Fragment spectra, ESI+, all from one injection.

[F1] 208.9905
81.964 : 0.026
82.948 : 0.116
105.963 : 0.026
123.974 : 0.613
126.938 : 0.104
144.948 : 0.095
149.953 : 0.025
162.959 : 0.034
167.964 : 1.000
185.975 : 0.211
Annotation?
Reads as inorganic or metal-containing ion. Eluted at 3.9 min.

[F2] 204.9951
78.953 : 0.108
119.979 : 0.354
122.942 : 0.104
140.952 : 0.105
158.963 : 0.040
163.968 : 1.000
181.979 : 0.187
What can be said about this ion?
Reads as inorganic or metal-containing ion. Eluted at 4.0 min.

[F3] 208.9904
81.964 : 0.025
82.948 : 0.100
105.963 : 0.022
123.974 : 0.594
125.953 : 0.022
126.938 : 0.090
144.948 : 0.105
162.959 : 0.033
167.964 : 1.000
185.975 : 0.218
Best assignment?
Reads as inorganic or metal-containing ion. Eluted at 4.0 min.

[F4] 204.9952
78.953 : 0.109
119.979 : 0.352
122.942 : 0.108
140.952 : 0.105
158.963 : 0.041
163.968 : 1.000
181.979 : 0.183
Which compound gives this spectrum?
Reads as inorganic or metal-containing ion. Eluted at 4.1 min.

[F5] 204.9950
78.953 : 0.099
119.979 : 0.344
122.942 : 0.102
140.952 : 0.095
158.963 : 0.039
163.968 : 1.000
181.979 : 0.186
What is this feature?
Reads as inorganic or metal-containing ion. Eluted at 4.2 min.

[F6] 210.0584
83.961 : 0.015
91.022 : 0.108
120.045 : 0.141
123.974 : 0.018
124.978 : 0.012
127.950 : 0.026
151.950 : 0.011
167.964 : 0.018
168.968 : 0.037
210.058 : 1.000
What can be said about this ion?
[M+H]+ of C10H11NO2S; best candidate, uncertain: Aerugine, OCC1CSC(c2ccccc2O)=N1. Eluted at 4.2 min.
Peak assignments: m/z 210.058 precursor; m/z 120.045 C7H6NO+; m/z 91.022 C3H7OS+
Ranked candidates for C10H11NO2S [M+H]+: Aerugine, OCC1CSC(c2ccccc2O)=N1: 0.67; not listed: 0.33

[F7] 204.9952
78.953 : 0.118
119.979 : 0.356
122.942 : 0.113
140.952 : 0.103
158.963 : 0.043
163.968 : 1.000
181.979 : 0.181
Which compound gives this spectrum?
Reads as inorganic or metal-containing ion. Eluted at 4.3 min.

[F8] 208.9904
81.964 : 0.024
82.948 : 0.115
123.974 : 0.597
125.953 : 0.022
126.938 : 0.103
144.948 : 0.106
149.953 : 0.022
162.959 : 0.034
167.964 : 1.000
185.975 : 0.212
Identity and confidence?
Reads as inorganic or metal-containing ion. Eluted at 4.3 min.

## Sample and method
Organism: Escherichia coli
Acquired on: Q Exactive
Study design: Benchmarking of a chelomics approach (post-column metal infusion to detect metal-binding compounds) against native metabolomics. Tested on E. coli Nissle culture extracts with domoic acid and on purified siderophore and domoic acid standards.
Treatment: domoic acid
Method: native metabolomics
Strain: Nissle
Material: culture extract
Title: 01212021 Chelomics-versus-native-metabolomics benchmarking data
